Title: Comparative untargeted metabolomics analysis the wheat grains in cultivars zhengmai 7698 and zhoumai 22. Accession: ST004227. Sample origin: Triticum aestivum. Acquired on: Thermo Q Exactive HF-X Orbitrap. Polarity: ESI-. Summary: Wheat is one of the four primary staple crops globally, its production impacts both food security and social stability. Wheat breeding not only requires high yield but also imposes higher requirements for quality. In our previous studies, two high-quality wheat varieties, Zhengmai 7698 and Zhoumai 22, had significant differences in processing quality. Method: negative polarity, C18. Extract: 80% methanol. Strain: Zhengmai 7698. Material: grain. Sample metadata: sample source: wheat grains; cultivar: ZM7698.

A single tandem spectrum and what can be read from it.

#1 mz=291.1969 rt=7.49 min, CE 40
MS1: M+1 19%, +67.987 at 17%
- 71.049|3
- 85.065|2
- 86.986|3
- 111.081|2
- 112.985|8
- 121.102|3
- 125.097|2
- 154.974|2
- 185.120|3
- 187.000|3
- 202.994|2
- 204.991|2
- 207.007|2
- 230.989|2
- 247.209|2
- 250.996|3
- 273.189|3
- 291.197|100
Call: No confident formula. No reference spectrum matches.
